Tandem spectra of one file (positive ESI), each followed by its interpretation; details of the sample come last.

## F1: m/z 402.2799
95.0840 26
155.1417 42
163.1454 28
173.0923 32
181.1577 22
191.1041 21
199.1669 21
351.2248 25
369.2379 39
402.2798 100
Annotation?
C21H40NO6+; most likely C21H39NO6 as [M+H]+. No structure assigned. This scan alone may not settle the call. It comes off at 294 s.
Fragment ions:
- m/z 95.0840 C7H11+
- m/z 155.1417 C10H19O+
- m/z 181.1577 C12H21O+
- m/z 191.1041 C12H15O2+
- m/z 199.1669 C12H23O2+
- m/z 402.2798 C21H40NO6+ (precursor)

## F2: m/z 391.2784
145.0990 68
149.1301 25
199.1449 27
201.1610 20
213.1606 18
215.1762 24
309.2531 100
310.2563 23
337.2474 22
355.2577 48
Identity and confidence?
Losses from the precursor: 2 H2O to 355.2577, 3 H2O to 337.2474. No formula scored well. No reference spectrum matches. It comes off at 358 s.

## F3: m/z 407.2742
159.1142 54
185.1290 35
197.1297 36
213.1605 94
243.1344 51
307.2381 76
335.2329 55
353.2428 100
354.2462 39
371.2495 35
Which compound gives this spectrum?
Tentatively 3-alpha-7-beta-12-keto, CC(CCC(=O)O)C1CCC2C3C(O)CC4CC(O)CCC4(C)C3CC(=O)C12C (C24H38O5, [M+H]+). Class: Steroids and steroid derivatives. It comes off at 287 s.
Chance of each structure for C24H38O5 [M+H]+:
- 3-alpha-7-beta-12-keto, CC(CCC(=O)O)C1CCC2C3C(O)CC4CC(O)CCC4(C)C3CC(=O)C12C (0.66)
- CC(CCC(=O)O)C1CC(=O)C2C3CCC4CC(O)CCC4(C)C3CC(O)C12C (0.05)
- none of these (0.29)
Fragment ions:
- m/z 197.1297 C15H17+
- m/z 213.1605 C16H21+
- m/z 307.2381 C23H31+
- m/z 335.2329 C24H31O+ (H8O4 lost)
- m/z 353.2428 C24H33O2+ (3 H2O lost)

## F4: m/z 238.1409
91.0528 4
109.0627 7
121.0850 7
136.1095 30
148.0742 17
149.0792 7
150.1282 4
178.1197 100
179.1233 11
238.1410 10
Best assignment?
Composition C13H20NO3+; not identified further. This scan alone may not settle the call. Some main peaks are unassigned, so the spectrum may be mixed. It comes off at 319 s.

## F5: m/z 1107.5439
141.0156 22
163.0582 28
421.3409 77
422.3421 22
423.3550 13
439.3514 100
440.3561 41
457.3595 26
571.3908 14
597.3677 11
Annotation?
[M+H]+ of C53H86O24; probably Soyasaponin A2, CC1(C)CC2C3=CCC4C5(C)CCC(OC6OC(C(=O)O)C(O)C(O)C6OC6OC(CO)C(O)C(O)C6O)C(C)(CO)C5CCC4(C)C3(C)CCC2(C)C(OC2OCC(O)C(OC3OC(CO)C(O)C(O)C3O)C2O)C1O or a near isomer. This scan alone may not settle the call. It comes off at 261 s.
Chance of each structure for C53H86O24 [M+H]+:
- Soyasaponin A2, CC1(C)CC2C3=CCC4C5(C)CCC(OC6OC(C(=O)O)C(O)C(O)C6OC6OC(CO)C(O)C(O)C6O)C(C)(CO)C5CCC4(C)C3(C)CCC2(C)C(OC2OCC(O)C(OC3OC(CO)C(O)C(O)C3O)C2O)C1O (0.14)
- CC1(C)CC2C3=CCC4C5(C)CCC(OC6OC(C(=O)O)C(O)C(O)C6OC6OC(CO)C(O)C(O)C6O)C(C)(CO)C5CCC4(C)C3(C)CCC2(C)C(OC2OCC(O)C(O)C2OC2OC(CO)C(O)C(O)C2O)C1O (0.03)
- CC1(C)CC2C3=CCC4C5(C)CCC(OC6OC(C(=O)O)C(O)C(O)C6OC6OC(CO)C(O)C(O)C6OC6OC(CO)C(O)C(O)C6O)C(C)(CO)C5CCC4(C)C3(C)CCC2(C)C(OC2OCC(O)C(O)C2O)C1O (0.03)
- none of these (0.80)
Fragment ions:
- m/z 163.0582 C6H11O5+
- m/z 421.3409 C30H45O+
- m/z 439.3514 C30H47O2+

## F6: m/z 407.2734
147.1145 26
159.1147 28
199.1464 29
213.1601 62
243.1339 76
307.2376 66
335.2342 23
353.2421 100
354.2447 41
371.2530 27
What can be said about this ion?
Tentatively 3-alpha-7-beta-12-keto, CC(CCC(=O)O)C1CCC2C3C(O)CC4CC(O)CCC4(C)C3CC(=O)C12C (C24H38O5, [M+H]+). Class: Steroids and steroid derivatives. It comes off at 316 s.
Chance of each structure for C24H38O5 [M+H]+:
- 3-alpha-7-beta-12-keto, CC(CCC(=O)O)C1CCC2C3C(O)CC4CC(O)CCC4(C)C3CC(=O)C12C (0.66)
- CC(CCC(=O)O)C1CC(=O)C2C3CCC4CC(O)CCC4(C)C3CC(O)C12C (0.05)
- none of these (0.29)
Fragment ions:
- m/z 147.1145 C11H15+
- m/z 159.1147 C12H15+
- m/z 199.1464 C15H19+
- m/z 307.2376 C23H31+
- m/z 335.2342 C24H31O+ (H8O4 lost)
- m/z 353.2421 C24H33O2+ (3 H2O lost)
- m/z 371.2530 C24H35O3+ (2 H2O lost)

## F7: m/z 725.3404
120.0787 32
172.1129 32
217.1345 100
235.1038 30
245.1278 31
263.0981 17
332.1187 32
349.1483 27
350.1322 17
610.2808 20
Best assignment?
Best ion formula, uncertain: C36H49N6O10+. This scan alone may not settle the call. It comes off at 273 s.
Fragment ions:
- m/z 120.0787 C8H10N+
- m/z 172.1129 C12H14N+
- m/z 217.1345 C13H17N2O+
- m/z 235.1038 C7H15N4O5+
- m/z 245.1278 C14H17N2O2+
- m/z 263.0981 C8H15N4O6+

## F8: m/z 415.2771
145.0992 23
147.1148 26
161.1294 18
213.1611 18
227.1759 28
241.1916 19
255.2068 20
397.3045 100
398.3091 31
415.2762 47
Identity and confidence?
Composition C24H40NaO4+; not identified further. Class: Steroids and steroid derivatives. It comes off at 383 s.

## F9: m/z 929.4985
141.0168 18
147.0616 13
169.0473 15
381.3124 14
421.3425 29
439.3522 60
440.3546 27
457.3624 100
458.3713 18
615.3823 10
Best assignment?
Best ion formula, uncertain: C47H75O18+. The selected precursor is its M+2 isotope peak. It comes off at 320 s.

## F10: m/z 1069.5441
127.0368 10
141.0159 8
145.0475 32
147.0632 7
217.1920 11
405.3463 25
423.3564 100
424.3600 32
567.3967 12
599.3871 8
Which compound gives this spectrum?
[M+H]+ of C54H84O21; probably Soyasaponin bg, CC1=C(O)C(=O)CC(OC2CC(C)(C)CC3C4=CCC5C6(C)CCC(OC7OC(C(=O)O)C(O)C(O)C7OC7OC(CO)C(O)C(O)C7OC7OC(C)C(O)C(O)C7O)C(C)(CO)C6CCC5(C)C4(C)CCC23C)O1 or a near isomer. It comes off at 353 s.
Chance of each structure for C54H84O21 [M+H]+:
- Soyasaponin bg, CC1=C(O)C(=O)CC(OC2CC(C)(C)CC3C4=CCC5C6(C)CCC(OC7OC(C(=O)O)C(O)C(O)C7OC7OC(CO)C(O)C(O)C7OC7OC(C)C(O)C(O)C7O)C(C)(CO)C6CCC5(C)C4(C)CCC23C)O1 (0.72)
- none of these (0.28)
Fragment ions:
- m/z 127.0368 C6H7O3+
- m/z 141.0159 C6H5O4+
- m/z 145.0475 C6H9O4+
- m/z 147.0632 C6H11O4+
- m/z 217.1920 C16H25+
- m/z 405.3463 C30H45+
- m/z 423.3564 C30H47O+
- m/z 599.3871 C36H55O7+

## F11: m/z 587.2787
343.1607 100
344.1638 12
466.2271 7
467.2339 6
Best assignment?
C33H39N4O6+; most likely C33H38N4O6 as [M+H]+. No structure assigned. Class: Tetrapyrroles and derivatives. This scan alone may not settle the call. It comes off at 268 s.
Chance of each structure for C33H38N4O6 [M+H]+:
- C=CC1=C(C)C(Cc2[nH]c(C=C3N=C(CC4NC(=O)C(C)=C4C=C)C(C)=C3CCC(=O)O)c(CCC(=O)O)c2C)NC1=O (in silico) (0.11)
- none of these (0.89)
Fragment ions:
- m/z 466.2271 C26H32N3O5+
- m/z 467.2339 C30H31N2O3+

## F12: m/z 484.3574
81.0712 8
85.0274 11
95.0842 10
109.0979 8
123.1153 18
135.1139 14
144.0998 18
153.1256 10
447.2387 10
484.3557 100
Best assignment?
Best ion formula, uncertain: C27H50NO6+. This scan alone may not settle the call. It comes off at 310 s.

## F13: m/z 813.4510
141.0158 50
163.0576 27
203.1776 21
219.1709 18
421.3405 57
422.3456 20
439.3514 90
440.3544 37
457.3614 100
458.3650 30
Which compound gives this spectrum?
[M+H]+ of C42H68O15; a weak lead is Kudzusaponin SA1, CC1(C)CC2C3=CCC4C5(C)CCC(OC6OC(C(=O)O)C(O)C(O)C6OC6OC(CO)C(O)C(O)C6O)C(C)(CO)C5CCC4(C)C3(C)CCC2(C)C(O)C1O or something close to it. It comes off at 322 s.
Chance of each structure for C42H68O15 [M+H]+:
- Kudzusaponin SA1, CC1(C)CC2C3=CCC4C5(C)CCC(OC6OC(C(=O)O)C(O)C(O)C6OC6OC(CO)C(O)C(O)C6O)C(C)(CO)C5CCC4(C)C3(C)CCC2(C)C(O)C1O (0.35)
- CC1(CO)CCC2(CO)C(O)CC3(C)C(=CCC4C5(C)CCC(OC6OC(C(=O)O)C(O)C(OC7OC(CO)C(O)C(O)C7O)C6O)C(C)(C)C5CCC43C)C2C1 (0.04)
- CC1(CO)CC(O)C2(C)CCC3(C)C(=CCC4C5(C)CCC(OC6OC(C(=O)O)C(O)C(O)C6OC6OC(CO)C(O)C(O)C6O)C(C)(CO)C5CCC43C)C2C1 (0.04)
- none of these (0.57)
Fragment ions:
- m/z 203.1776 C15H23+
- m/z 421.3405 C30H45O+
- m/z 439.3514 C30H47O2+
- m/z 457.3614 C30H49O3+

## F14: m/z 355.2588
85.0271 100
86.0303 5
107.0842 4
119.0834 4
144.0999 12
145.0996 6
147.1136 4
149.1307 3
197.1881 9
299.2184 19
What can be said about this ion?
Composition C24H35O2+; not identified further. This scan alone may not settle the call. It comes off at 362 s.
Chance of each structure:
- 12-Ketolithocholic acid, CC(CCC(=O)O)C1CCC2C3CCC4CC(O)CCC4(C)C3CC(=O)C12C as [M+H-2H2O]+ (0.39)
- CC(C=CC(=O)O)C1CCC2C3CCC4CCCCC4(C)C3CC(=O)C12C as [M+H-H2O]+ (0.07)
- 7beta-Hydroxy-12-oxo-5beta-cholan-24-oic Acid, CC(CCC(=O)O)C1CCC2C3C(O)CC4CCCCC4(C)C3CC(=O)C12C as [M+H-2H2O]+ (0.05)
- CC(CCC(=O)O)C1CCC2C3=CCC4C=CCCC4(C)C3C=CC21C as [M+H]+ (0.03)
- none of these (0.46)
Fragment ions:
- m/z 85.0271 C4H5O2+
- m/z 145.0996 C11H13+
- m/z 197.1881 C13H25O+

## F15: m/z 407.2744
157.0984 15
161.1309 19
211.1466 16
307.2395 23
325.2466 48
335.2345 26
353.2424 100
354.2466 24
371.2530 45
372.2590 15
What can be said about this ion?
Best ion formula, uncertain: C24H39O5+. Class: Steroids and steroid derivatives. It comes off at 371 s.
Fragment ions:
- m/z 161.1309 C12H17+
- m/z 211.1466 C16H19+
- m/z 307.2395 C23H31+
- m/z 335.2345 C24H31O+ (H8O4 lost)
- m/z 353.2424 C24H33O2+ (3 H2O lost)
- m/z 371.2530 C24H35O3+ (2 H2O lost)

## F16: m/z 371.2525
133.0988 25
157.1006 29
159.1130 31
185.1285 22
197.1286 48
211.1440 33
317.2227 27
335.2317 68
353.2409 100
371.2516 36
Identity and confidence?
Losses from the precursor: H2O to 353.2409, 2 H2O to 335.2317, 3 H2O to 317.2227. Candidate ion formulas, none certain: C19H35N2O5+ (96% of fragment height). The first would be C19H34N2O5 as [M+H]+. Assuming C19H35N2O5+: fragments: 353.2409 C19H33N2O4+, 335.2317 C19H31N2O3+, 317.2227 C19H29N2O2+, 211.1440 C11H19N2O2+, 197.1286 C10H17N2O2+, 185.1285 C9H17N2O2+, 159.1130 C7H15N2O2+, 157.1006 C12H13+, 133.0988 C10H13+. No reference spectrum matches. It comes off at 314 s.

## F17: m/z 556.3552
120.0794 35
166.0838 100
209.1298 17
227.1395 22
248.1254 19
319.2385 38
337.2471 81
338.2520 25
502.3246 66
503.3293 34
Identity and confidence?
[M+H]+ of C33H49NO6, probably Phe-CA, CC(CCC(=O)NC(Cc1ccccc1)C(=O)O)C1CCC2C3C(O)CC4CC(O)CCC4(C)C3CC(O)C12C. Class: Steroids and steroid derivatives. It comes off at 354 s.
Chance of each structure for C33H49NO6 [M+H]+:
- Phe-CA, CC(CCC(=O)NC(Cc1ccccc1)C(=O)O)C1CCC2C3C(O)CC4CC(O)CCC4(C)C3CC(O)C12C (0.80)
- none of these (0.20)
Fragment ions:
- m/z 120.0794 C8H10N+ phenylalanine immonium
- m/z 209.1298 C16H17+
- m/z 227.1395 C16H19O+
- m/z 248.1254 C14H18NO3+ (piece *C(C)CCC(=O)NC(Cc1ccccc1)C(=O)O)
- m/z 319.2385 C24H31+
- m/z 502.3246 C33H44NO3+ (3 H2O lost)
- m/z 503.3293 C30H47O6+ (C3H3N lost)

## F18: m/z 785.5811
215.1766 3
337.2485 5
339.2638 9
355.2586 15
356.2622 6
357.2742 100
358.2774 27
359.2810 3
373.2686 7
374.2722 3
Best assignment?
Composition C48H81O8+; not identified further. This scan alone may not settle the call. It comes off at 380 s.
Chance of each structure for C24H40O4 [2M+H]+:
- Deoxycholic acid, CC(CCC(=O)O)C1CCC2C3CCC4CC(O)CCC4(C)C3CC(O)C12C (0.30)
- ChenoDeoxyCholic acid, CC(CCC(=O)O)C1CCC2C3C(O)CC4CC(O)CCC4(C)C3CCC12C (0.11)
- Hyodeoxycholic acid, CC(CCC(=O)O)C1CCC2C3CC(O)C4CC(O)CCC4(C)C3CCC12C (0.04)
- CC(CCC(=O)O)C1CCC2C3CCC4CC(O)CCC4(C)C3C(O)CC12C (0.03)
- 1beta,3alpha-Dihydroxy-5beta-cholan-24-oic Acid, CC(CCC(=O)O)C1CCC2C3CCC4CC(O)CC(O)C4(C)C3CCC12C (0.03)
- none of these (0.49)
Fragment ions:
- m/z 337.2485 C24H33O+
- m/z 339.2638 C24H35O+
- m/z 355.2586 C24H35O2+
- m/z 357.2742 C24H37O2+
- m/z 373.2686 C24H37O3+

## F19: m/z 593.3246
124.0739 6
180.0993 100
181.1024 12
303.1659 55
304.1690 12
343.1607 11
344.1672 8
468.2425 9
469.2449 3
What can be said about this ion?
C33H45N4O6+; most likely C33H44N4O6 as [M+H]+. No structure assigned. This scan alone may not settle the call. It comes off at 341 s.
Chance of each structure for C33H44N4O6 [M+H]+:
- Urobilinogen, CCC1=C(C)C(Cc2[nH]c(Cc3[nH]c(CC4NC(=O)C(C)=C4CC)c(C)c3CCC(=O)O)c(CCC(=O)O)c2C)NC1=O (0.34)
- CCC1=C(C)C(Cc2[nH]c(Cc3[nH]c(CC4NC(=O)C(CC)=C4C)c(C)c3CCC(=O)O)c(CCC(=O)O)c2C)NC1=O (0.10)
- none of these (0.56)
Fragment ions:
- m/z 468.2425 C26H34N3O5+

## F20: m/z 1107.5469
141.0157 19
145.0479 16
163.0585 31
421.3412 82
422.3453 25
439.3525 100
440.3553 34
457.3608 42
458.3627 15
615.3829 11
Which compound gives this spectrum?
[M+H]+ of C53H86O24; a weak lead is Soyasaponin A2, CC1(C)CC2C3=CCC4C5(C)CCC(OC6OC(C(=O)O)C(O)C(O)C6OC6OC(CO)C(O)C(O)C6O)C(C)(CO)C5CCC4(C)C3(C)CCC2(C)C(OC2OCC(O)C(OC3OC(CO)C(O)C(O)C3O)C2O)C1O or something close to it. Class: Organooxygen compounds. It comes off at 290 s.
Chance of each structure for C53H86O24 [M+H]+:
- Soyasaponin A2, CC1(C)CC2C3=CCC4C5(C)CCC(OC6OC(C(=O)O)C(O)C(O)C6OC6OC(CO)C(O)C(O)C6O)C(C)(CO)C5CCC4(C)C3(C)CCC2(C)C(OC2OCC(O)C(OC3OC(CO)C(O)C(O)C3O)C2O)C1O (0.56)
- CC1(C)CC2C3=CCC4C5(C)CCC(OC6OC(C(=O)O)C(O)C(O)C6OC6OC(CO)C(O)C(O)C6O)C(C)(CO)C5CCC4(C)C3(C)CCC2(C)C(OC2OCC(O)C(O)C2OC2OC(CO)C(O)C(O)C2O)C1O (0.15)
- CC1(C)CC2C3=CCC4C5(C)CCC(OC6OC(C(=O)O)C(O)C(O)C6OC6OC(CO)C(O)C(O)C6OC6OC(CO)C(O)C(O)C6O)C(C)(CO)C5CCC4(C)C3(C)CCC2(C)C(OC2OCC(O)C(O)C2O)C1O (0.10)
- none of these (0.19)
Fragment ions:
- m/z 145.0479 C6H9O4+
- m/z 163.0585 C6H11O5+
- m/z 421.3412 C30H45O+
- m/z 439.3525 C30H47O2+
- m/z 457.3608 C30H49O3+
- m/z 615.3829 C36H55O8+

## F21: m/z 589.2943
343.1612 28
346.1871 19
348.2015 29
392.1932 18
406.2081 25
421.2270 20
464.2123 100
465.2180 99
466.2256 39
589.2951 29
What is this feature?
C33H41N4O6+; most likely C33H40N4O6 as [M+H]+. No structure assigned. Class: Tetrapyrroles and derivatives. It comes off at 299 s.
Chance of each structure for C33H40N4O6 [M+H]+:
- CC=C1C(=CC2=NC(=Cc3[nH]c(CC4NC(=O)C(CC)=C4C)c(C)c3CCC(=O)O)C(CCC(=O)O)=C2C)NC(=O)C1C (in silico) (0.13)
- none of these (0.87)
Fragment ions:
- m/z 392.1932 C23H26N3O3+
- m/z 464.2123 C26H30N3O5+
- m/z 465.2180 C30H29N2O3+
- m/z 466.2256 C27H32NO6+
- m/z 589.2951 C33H41N4O6+ (precursor)

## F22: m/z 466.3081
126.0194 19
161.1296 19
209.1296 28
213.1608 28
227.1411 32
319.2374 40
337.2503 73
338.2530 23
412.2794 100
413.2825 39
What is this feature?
Losses from the precursor: 3 H2O to 412.2794. Candidate ion formulas, none certain: C25H44N3O3S+ (100% of fragment height). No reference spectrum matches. It comes off at 307 s.

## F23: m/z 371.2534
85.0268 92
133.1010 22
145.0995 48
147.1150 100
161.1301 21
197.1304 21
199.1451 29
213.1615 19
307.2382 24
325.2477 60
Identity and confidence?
Best ion formula, uncertain: C24H35O3+. This scan alone may not settle the call. It comes off at 363 s.
Fragment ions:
- m/z 85.0268 C4H5O2+
- m/z 133.1010 C10H13+
- m/z 145.0995 C11H13+
- m/z 147.1150 C11H15+
- m/z 161.1301 C12H17+
- m/z 197.1304 C15H17+
- m/z 199.1451 C15H19+
- m/z 213.1615 C16H21+
- m/z 307.2382 C23H31+ (CH2O2 + H2O lost)
- m/z 325.2477 C23H33O+ (CH2O2 lost)

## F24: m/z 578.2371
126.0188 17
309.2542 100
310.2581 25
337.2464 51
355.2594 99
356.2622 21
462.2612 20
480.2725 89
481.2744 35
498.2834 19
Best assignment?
C26H44NO9S2+; most likely C26H43NO9S2 as [M+H]+. No structure assigned. Class: Steroids and steroid derivatives. It comes off at 270 s.
Chance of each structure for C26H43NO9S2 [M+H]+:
- CC(CCC(=O)NCCS(=O)(=O)O)C1CCC2C3CCC4CC(OS(=O)(=O)O)CCC4(C)C3CC(=O)C12C (in silico) (0.15)
- none of these (0.85)
Fragment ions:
- m/z 126.0188 C5H4NO3+
- m/z 309.2542 C23H33+
- m/z 355.2594 C24H35O2+
- m/z 480.2725 C26H42NO5S+ (H2O4S lost)
- m/z 498.2834 C26H44NO6S+ (SO3 lost)

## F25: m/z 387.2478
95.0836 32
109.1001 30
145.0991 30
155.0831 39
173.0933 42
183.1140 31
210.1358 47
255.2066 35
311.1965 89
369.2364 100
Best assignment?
Composition C24H35O4+; not identified further. This scan alone may not settle the call. It comes off at 341 s.

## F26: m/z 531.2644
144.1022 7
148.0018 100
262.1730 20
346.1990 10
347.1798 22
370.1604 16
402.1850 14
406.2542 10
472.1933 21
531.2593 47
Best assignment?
C23H44N2NaO8S+; most likely C23H44N2O8S as [M+Na]+. No structure assigned. This scan alone may not settle the call. It comes off at 270 s.
Chance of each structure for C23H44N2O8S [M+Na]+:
- C[N+](C)(C)CC(CC(=O)[O-])OC(=O)CCCCCCCCCCCCC(=O)NCCS(=O)(=O)O (in silico) (0.14)
- none of these (0.86)
Fragment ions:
- m/z 144.1022 C7H14NO2+
- m/z 370.1604 C16H29NNaO5S+
- m/z 406.2542 C21H37NNaO5+
- m/z 472.1933 C20H35NNaO8S+ (C3H9N lost)

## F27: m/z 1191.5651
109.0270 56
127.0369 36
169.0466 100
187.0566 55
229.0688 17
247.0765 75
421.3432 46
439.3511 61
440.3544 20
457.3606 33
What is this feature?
C57H91O26+; most likely C57H90O26 as [M+H]+. No structure assigned. Class: Organooxygen compounds. It comes off at 289 s.
Fragment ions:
- m/z 109.0270 C6H5O2+
- m/z 127.0369 C6H7O3+
- m/z 229.0688 C10H13O6+
- m/z 247.0765 C17H11O2+
- m/z 421.3432 C30H45O+
- m/z 439.3511 C30H47O2+
- m/z 457.3606 C30H49O3+

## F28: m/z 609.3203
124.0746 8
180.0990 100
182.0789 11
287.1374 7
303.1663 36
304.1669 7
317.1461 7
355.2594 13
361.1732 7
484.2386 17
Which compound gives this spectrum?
C33H45N4O7+; most likely C33H44N4O7 as [M+H]+. No structure assigned. Class: Tetrapyrroles and derivatives. It comes off at 294 s.
Chance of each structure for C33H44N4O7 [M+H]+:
- CCC1=C(C)C(Cc2[nH]c(Cc3[nH]c(CC4NC(=O)C(C)=C4CCO)c(C)c3CCC(=O)O)c(CCC(=O)O)c2C)NC1=O (0.30)
- CC=C1C(=O)NC(Cc2[nH]c(Cc3[nH]c(=CC4NC(=O)C(C)C4CC)c(=CO)c3CCC(=O)O)c(CCC(=O)O)c2C)C1C (0.04)
- CCC1C(=O)NC(Cc2[nH]c(Cc3[nH]c(C=C4NC(=O)C(C)C4CC)c(C)c3CCC(=O)O)c(CCC(=O)O)c2C)C1=CO (0.04)
- none of these (0.62)
Fragment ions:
- m/z 124.0746 C7H10NO+
- m/z 484.2386 C26H34N3O6+

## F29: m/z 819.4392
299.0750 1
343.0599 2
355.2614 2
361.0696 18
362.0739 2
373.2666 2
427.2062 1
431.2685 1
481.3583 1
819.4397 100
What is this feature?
C42H68NaO14+; most likely C42H68O14 as [M+Na]+. No structure assigned. This scan alone may not settle the call. It comes off at 343 s.
Chance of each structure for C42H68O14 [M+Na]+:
- Soyasaponin III, CC1(C)CC(O)C2(C)CCC3(C)C(=CCC4C5(C)CCC(OC6OC(C(=O)O)C(O)C(O)C6OC6OC(CO)C(O)C(O)C6O)C(C)(CO)C5CCC43C)C2C1 (0.37)
- CC1(C)CC2C3=CCC4C5(C)CCC(OC6OC(C(=O)O)C(O)C(O)C6OC6OC(CO)C(O)C(O)C6O)C(C)(CO)C5CCC4(C)C3(C)CCC2(C)CC1O (0.06)
- CC1(C)CCC2(C(=O)O)CCC3(C)C(CCC4C5(C)CCCC(C)(OC6OC(C(=O)O)C(O)C(O)C6OC6OC(CO)C(O)C(O)C6O)C5CCC43C)C2(C)C1 (0.04)
- none of these (0.53)
Fragment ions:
- m/z 373.2666 C22H38NaO3+
- m/z 481.3583 C30H50NaO3+
- m/z 819.4397 C42H68NaO14+ (precursor)

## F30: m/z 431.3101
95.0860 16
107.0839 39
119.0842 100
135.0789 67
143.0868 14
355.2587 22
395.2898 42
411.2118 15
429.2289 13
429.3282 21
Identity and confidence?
Composition C27H43O4+; not identified further. Class: Steroids and steroid derivatives. This scan alone may not settle the call. It comes off at 365 s.
Chance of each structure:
- CC(CCCC(C)C1CCC2C3C(O)CC4CC(O)C(O)CC4(C)C3CC(O)C12C)C(=O)O as [M+H-2H2O]+ (0.11)
- CC1=C(CCC(C)CO)OC2CC3C4CCC5CC(O)CCC5(C)C4CC(=O)C3(C)C12 as [M+H]+ (0.04)
- none of these (0.85)
Fragment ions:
- m/z 95.0860 C7H11+
- m/z 107.0839 C8H11+
- m/z 119.0842 C9H11+
- m/z 135.0789 C9H11O+
- m/z 143.0868 C11H11+
- m/z 355.2587 C24H35O2+ (C3H8O2 lost)
- m/z 395.2898 C27H39O2+ (2 H2O lost)

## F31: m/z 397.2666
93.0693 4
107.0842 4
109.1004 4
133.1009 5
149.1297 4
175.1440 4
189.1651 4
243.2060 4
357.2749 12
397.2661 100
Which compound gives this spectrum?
Best ion formula, uncertain: C24H38NaO3+. This scan alone may not settle the call. It comes off at 335 s.
Fragment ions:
- m/z 93.0693 C7H9+
- m/z 109.1004 C8H13+
- m/z 133.1009 C10H13+
- m/z 189.1651 C14H21+
- m/z 397.2661 C24H38NaO3+ (precursor)

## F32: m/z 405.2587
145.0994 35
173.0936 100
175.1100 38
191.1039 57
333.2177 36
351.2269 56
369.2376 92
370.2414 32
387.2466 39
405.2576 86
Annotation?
C24H37O5+; most likely C24H36O5 as [M+H]+. No structure assigned. Class: Steroids and steroid derivatives. It comes off at 293 s.
Chance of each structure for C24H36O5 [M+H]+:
- 7beta-hydroxy-3,12-dioxo-5beta-cholan-24-oate, CC(CCC(=O)O)C1CCC2C3C(O)CC4CC(=O)CCC4(C)C3CC(=O)C12C (0.09)
- 3alpha-Hydroxy-11,12-dioxo-5beta-cholan-24-oic Acid, CC(CCC(=O)O)C1CCC2C3CCC4CC(O)CCC4(C)C3C(=O)C(=O)C12C (0.04)
- none of these (0.87)
Fragment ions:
- m/z 145.0994 C11H13+
- m/z 173.0936 C12H13O+
- m/z 175.1100 C12H15O+
- m/z 191.1039 C12H15O2+
- m/z 333.2177 C24H29O+ (H8O4 lost)
- m/z 351.2269 C24H31O2+ (3 H2O lost)
- m/z 369.2376 C24H33O3+ (2 H2O lost)
- m/z 405.2576 C24H37O5+ (precursor)

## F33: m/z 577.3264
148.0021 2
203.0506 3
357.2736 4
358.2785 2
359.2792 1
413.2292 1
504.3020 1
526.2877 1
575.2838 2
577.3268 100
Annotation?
Best ion formula, uncertain: C30H50NaO9+. This ion alone may not settle the call. It comes off at 328 s.
Fragment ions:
- m/z 413.2292 C23H34NaO5+
- m/z 577.3268 C30H50NaO9+ (precursor)

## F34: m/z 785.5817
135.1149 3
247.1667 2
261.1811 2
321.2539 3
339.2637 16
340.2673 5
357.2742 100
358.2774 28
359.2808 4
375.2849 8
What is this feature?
Composition C48H81O8+; not identified further. This scan alone may not settle the call. It comes off at 356 s.
Chance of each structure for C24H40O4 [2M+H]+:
- Deoxycholic acid, CC(CCC(=O)O)C1CCC2C3CCC4CC(O)CCC4(C)C3CC(O)C12C (0.30)
- ChenoDeoxyCholic acid, CC(CCC(=O)O)C1CCC2C3C(O)CC4CC(O)CCC4(C)C3CCC12C (0.12)
- Hyodeoxycholic acid, CC(CCC(=O)O)C1CCC2C3CC(O)C4CC(O)CCC4(C)C3CCC12C (0.05)
- CC(CCC(=O)O)C1CCC2C3CCC4CC(O)CCC4(C)C3C(O)CC12C (0.04)
- 1beta,3alpha-Dihydroxy-5beta-cholan-24-oic Acid, CC(CCC(=O)O)C1CCC2C3CCC4CC(O)CC(O)C4(C)C3CCC12C (0.03)
- none of these (0.46)
Fragment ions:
- m/z 339.2637 C24H35O+
- m/z 357.2742 C24H37O2+
- m/z 375.2849 C24H39O3+

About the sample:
Source: Acinonyx jubatus
MS platform: maXis
Preparation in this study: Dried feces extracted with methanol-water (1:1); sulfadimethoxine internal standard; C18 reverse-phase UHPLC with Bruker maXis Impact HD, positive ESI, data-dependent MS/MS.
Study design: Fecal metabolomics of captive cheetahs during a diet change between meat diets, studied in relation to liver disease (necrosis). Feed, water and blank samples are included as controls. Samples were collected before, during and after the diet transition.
Run details: treatment: original diet (Special Beef); material: feces; method: C18 positive ESI maXis; health: unhealthy
Title: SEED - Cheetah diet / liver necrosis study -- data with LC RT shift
